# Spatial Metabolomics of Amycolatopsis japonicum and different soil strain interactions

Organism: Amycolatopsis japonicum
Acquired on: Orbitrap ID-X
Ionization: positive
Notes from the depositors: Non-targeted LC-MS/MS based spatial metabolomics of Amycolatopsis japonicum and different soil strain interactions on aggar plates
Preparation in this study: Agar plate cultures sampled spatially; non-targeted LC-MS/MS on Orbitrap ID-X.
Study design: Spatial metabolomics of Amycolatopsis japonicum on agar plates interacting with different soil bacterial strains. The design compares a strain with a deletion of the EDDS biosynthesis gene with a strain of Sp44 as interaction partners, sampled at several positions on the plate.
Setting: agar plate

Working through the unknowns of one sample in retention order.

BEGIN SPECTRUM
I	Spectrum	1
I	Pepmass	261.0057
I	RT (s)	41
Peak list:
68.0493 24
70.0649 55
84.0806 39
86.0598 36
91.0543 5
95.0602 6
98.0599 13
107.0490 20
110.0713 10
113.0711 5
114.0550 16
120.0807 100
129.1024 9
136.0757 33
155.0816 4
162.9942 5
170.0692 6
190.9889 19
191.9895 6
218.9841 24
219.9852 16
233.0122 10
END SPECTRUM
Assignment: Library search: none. No confident formula. By mass alone: 107.0490 C7H7O+.

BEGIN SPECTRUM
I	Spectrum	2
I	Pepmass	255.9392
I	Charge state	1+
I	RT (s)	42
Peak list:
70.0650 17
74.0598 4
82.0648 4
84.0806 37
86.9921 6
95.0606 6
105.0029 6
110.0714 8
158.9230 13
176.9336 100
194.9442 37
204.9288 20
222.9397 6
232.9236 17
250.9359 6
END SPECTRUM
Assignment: Reads as inorganic or metal-containing ion.

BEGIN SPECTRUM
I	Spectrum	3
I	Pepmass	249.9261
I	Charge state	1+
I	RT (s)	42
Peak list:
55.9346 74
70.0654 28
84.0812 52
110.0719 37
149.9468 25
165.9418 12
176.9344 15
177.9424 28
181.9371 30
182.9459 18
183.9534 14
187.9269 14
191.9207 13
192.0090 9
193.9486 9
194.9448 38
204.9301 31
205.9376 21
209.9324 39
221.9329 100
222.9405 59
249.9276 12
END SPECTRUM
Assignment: Reads as inorganic or metal-containing ion.

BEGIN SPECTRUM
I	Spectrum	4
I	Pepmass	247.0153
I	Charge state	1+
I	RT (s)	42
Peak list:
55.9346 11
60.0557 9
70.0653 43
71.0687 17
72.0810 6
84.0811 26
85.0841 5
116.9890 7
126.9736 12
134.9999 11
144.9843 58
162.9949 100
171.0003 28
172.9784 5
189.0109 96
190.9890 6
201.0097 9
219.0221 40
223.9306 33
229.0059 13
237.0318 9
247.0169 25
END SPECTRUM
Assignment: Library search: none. No confident formula.

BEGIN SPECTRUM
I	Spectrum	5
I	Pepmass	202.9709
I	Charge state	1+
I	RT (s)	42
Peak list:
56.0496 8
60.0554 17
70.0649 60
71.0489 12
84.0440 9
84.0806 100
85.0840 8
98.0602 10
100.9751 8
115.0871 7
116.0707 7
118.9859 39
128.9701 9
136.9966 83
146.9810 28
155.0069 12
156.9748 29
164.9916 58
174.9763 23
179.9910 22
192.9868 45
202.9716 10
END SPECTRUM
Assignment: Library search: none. No confident formula. Precursor loses CO to 174.9763.

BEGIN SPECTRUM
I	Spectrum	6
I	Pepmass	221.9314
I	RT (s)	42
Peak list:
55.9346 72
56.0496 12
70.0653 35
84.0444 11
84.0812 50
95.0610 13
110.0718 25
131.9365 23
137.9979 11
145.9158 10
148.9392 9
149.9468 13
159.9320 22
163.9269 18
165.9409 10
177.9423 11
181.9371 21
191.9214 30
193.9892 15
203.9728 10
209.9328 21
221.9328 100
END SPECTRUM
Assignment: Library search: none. No confident formula. Precursor loses CH2O to 191.9214, CO2 to 177.9423.

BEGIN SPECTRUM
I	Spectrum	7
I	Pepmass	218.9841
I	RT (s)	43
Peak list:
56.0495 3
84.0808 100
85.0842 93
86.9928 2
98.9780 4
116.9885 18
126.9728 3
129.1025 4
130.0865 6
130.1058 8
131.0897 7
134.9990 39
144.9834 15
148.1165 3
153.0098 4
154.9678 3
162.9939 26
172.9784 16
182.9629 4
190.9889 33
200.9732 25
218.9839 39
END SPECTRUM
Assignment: Best ion formula, uncertain: C7H4N2NaO3S+. The call may need more than this one scan.

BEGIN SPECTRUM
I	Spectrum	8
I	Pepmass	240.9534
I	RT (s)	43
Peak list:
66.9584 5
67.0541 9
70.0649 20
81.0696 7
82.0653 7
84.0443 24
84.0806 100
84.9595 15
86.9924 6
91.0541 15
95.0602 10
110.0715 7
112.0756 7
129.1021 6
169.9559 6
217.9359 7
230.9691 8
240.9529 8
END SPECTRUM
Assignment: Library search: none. No confident formula.

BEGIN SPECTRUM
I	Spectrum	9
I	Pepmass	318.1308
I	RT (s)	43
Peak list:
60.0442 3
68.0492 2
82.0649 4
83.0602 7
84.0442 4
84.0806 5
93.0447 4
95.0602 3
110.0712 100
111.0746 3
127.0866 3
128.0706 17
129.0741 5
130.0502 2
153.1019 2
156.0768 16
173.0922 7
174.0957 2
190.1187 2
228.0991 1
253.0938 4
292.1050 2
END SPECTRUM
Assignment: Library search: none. Ranked ion formulas (unconfirmed): C12H20N3O7+ (89% of fragment height). Precursor loses C6H10O5 to 156.0768. By mass alone: 173.0922 C7H13N2O3+, 156.0768 C6H10N3O2+, 128.0706 C6H10NO2+, 110.0712 C5H8N3+, 83.0602 C4H7N2+. Possible markers: 110.0712 (histidine immonium).

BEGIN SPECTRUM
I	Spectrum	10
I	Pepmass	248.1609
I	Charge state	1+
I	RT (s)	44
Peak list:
56.0497 4 = C3H6N+
70.0655 1
74.0603 12 = C3H8NO+
84.0448 2
84.0811 100 = C5H10N+
85.0651 2
101.1079 2
129.1030 15 = C6H13N2O+
130.0871 12 = C6H12NO2+
147.1137 6
END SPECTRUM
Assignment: Likely Thr-Lys, CC(O)C(N)C(=O)NC(CCCCN)C(=O)O or a close isomer (C10H21N3O4, [M+H]+).
Candidates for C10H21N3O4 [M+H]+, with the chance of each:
  Thr-Lys, CC(O)C(N)C(=O)NC(CCCCN)C(=O)O: 0.73
  not listed: 0.27

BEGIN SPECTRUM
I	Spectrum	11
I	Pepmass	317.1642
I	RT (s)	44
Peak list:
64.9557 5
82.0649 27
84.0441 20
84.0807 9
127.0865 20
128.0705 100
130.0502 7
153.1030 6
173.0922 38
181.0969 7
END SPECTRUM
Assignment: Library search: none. Ranked ion formulas (unconfirmed): C13H25N4O3S+ (89% of fragment height). By mass alone: 173.0922 C7H13N2O3+, 130.0502 C5H8NO3+, 128.0705 C6H10NO2+, 127.0865 C6H11N2O+, 84.0807 C5H10N+, 84.0441 C4H6NO+, 82.0649 C5H8N+. Possible markers: 84.0441 (glutamate or glutamine fragment).

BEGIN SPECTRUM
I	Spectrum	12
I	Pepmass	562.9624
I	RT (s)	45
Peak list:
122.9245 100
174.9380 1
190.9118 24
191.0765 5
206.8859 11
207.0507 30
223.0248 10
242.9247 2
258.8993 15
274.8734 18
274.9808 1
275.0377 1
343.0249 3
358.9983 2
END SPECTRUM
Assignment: Reads as inorganic or metal-containing ion.

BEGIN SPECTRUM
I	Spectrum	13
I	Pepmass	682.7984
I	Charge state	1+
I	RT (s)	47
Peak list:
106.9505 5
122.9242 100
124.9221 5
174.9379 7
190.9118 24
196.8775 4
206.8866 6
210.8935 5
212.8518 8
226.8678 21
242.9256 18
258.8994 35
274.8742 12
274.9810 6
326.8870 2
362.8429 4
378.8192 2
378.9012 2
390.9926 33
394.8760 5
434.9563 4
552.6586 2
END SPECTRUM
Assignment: Reads as inorganic or metal-containing ion.

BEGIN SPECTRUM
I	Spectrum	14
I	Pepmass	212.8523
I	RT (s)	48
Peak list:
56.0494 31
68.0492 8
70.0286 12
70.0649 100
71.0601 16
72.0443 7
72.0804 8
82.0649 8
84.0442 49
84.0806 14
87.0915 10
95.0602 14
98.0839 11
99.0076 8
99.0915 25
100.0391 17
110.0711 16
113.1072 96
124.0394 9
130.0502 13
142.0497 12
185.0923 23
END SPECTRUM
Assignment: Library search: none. No confident formula.

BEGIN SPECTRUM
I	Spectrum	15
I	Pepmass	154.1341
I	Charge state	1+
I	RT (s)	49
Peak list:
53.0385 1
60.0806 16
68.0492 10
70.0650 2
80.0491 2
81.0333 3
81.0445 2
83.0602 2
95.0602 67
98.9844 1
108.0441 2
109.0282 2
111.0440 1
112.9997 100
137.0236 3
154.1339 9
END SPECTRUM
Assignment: Best ion formula, uncertain: C8H16N3+. The call may need more than this one scan. Some main peaks are unassigned, so the spectrum may be mixed.

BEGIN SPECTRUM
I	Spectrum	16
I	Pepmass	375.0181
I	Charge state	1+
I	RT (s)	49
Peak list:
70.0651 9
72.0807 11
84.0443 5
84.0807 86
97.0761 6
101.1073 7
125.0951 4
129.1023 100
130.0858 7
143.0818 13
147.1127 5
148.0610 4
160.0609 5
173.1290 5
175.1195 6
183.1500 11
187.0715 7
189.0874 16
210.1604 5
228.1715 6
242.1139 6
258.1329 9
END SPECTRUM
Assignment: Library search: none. No confident formula. By mass alone: 147.1127 C6H15N2O2+, 143.0818 C6H11N2O2+, 129.1023 C6H13N2O+, 101.1073 C5H13N2+, 97.0761 C5H9N2+, 84.0807 C5H10N+, 72.0807 C4H10N+, 70.0651 C4H8N+. Possible markers: 84.0807 (lysine or pipecolate immonium).

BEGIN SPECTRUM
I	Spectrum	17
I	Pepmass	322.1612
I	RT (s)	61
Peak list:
72.9371 8
83.0603 47 = C4H7N2+
84.0441 23 = C4H6NO+
89.9635 9
90.9477 14
96.0444 9 = C5H6NO+
101.9639 11
104.9508 13
118.9667 19
125.0709 100 = C6H9N2O+
130.9663 14
133.9776 15
138.0551 15 = C7H8NO2+
144.9698 15
158.9855 9
159.9929 52
168.0654 9 = C8H10NO3+
175.9518 9
185.0918 11 = C8H13N2O3+
193.9985 10
203.9832 11
234.0296 9
END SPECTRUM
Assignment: Best ion formula, uncertain: C12H24N3O7+.

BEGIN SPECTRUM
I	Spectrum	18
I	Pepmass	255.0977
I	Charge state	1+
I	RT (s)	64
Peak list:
55.0117 4
55.0541 21 = C4H7+
67.0540 7 = C5H7+
68.0492 5 = C4H6N+
70.0649 7 = C4H8N+
82.0649 49 = C5H8N+
84.0806 48 = C5H10N+
95.0601 27 = C5H7N2+
110.0711 100
114.0554 6 = C5H8NO2+
126.0914 19 = C7H12NO+
128.0706 66 = C6H10NO2+
152.0814 9
156.0771 7
164.8443 4
209.0925 7 = C10H13N2O3+
236.1444 5
END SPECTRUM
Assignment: Best ion formula, uncertain: C11H15N2O5+. A better scan would help confirm this.

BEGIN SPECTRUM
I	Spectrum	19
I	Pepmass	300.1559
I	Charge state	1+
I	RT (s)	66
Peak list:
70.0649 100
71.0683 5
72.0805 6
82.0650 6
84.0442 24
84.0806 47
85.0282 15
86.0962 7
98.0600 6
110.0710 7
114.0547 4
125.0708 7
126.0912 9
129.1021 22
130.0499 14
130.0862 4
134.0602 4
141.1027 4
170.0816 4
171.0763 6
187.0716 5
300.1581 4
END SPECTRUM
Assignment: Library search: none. Ranked ion formulas (unconfirmed): C13H22N3O5+ (97% of fragment height). If right, neutral C13H21N3O5, [M+H]+. Under C13H22N3O5+: fragment formulas: 187.0716 C7H11N2O4+, 171.0763 C7H11N2O3+, 170.0816 C8H12NO3+, 141.1027 C7H13N2O+, 130.0862 C6H12NO2+, 130.0499 C5H8NO3+, 129.1021 C6H13N2O+, 126.0912 C7H12NO+, 125.0708 C6H9N2O+, 114.0547 C5H8NO2+, 110.0710 C5H8N3+, 98.0600 C5H8NO+, 86.0962 C5H12N+, 85.0282 C4H5O2+, 84.0806 C5H10N+, 84.0442 C4H6NO+, 82.0650 C5H8N+, 72.0805 C4H10N+, 70.0649 C4H8N+.

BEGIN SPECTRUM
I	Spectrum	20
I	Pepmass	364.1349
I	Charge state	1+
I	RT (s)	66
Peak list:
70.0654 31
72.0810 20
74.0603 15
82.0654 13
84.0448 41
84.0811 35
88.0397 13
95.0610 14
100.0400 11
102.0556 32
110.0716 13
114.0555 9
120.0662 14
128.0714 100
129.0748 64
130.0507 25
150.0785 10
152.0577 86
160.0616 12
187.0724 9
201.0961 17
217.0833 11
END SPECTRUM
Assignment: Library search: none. No confident formula. By mass alone: 160.0616 C7H6N5+, 114.0555 C5H8NO2+, 102.0556 C4H8NO2+, 95.0610 C5H7N2+, 88.0397 C3H6NO2+, 84.0811 C5H10N+, 84.0448 C4H6NO+, 82.0654 C5H8N+, 74.0603 C3H8NO+, 72.0810 C4H10N+, 70.0654 C4H8N+. Possible markers: 84.0811 (lysine or pipecolate immonium), 84.0448 (glutamate or glutamine fragment), 70.0654 (proline immonium).

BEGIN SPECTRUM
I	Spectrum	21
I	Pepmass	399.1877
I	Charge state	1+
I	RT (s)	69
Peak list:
70.0648 100 = C4H8N+
84.0443 2
84.0805 3
85.0281 3
110.0709 2
112.8463 1
128.0703 2
130.0492 2
141.1021 20 = C7H13N2O+
160.0608 1
169.0969 10 = C8H13N2O2+
177.0630 1
179.0350 1
231.0978 99 = C9H15N2O5+
231.1249 3
231.1369 2
269.0774 2
302.1324 2
END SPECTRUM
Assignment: Ion C17H27N4O7+, likely [M+H]+ of C17H26N4O7; structure open.
Candidates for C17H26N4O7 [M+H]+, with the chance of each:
  CC(NC(=O)C1CCCN1)C(=O)N1CCCC1C(=O)NC(CC(=O)O)C(=O)O (in silico): 0.09
  CC(N)C(=O)N1CCCC1C(=O)N1CCCC1C(=O)NC(CC(=O)O)C(=O)O (in silico): 0.08
  not listed: 0.83

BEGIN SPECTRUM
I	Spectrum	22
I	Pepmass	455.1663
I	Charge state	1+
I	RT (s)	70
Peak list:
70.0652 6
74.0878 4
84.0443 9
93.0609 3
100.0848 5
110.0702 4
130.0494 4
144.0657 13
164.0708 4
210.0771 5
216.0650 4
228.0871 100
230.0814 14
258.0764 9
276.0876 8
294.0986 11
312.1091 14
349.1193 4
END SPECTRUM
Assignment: Possibly a dimer of the ion at 228.0871. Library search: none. Ranked ion formulas (unconfirmed): C20H27N2O10+ (78% of fragment height). If right, neutral C20H26N2O10, [M+H]+. Under C20H27N2O10+: main product ions: 276.0876 C14H14NO5+, 258.0764 C14H12NO4+, 230.0814 C13H12NO3+, 228.0871 C10H14NO5+, 216.0650 C12H10NO3+, 164.0708 C9H10NO2+, 144.0657 C6H10NO3+, 84.0443 C4H6NO+, 70.0652 C4H8N+.
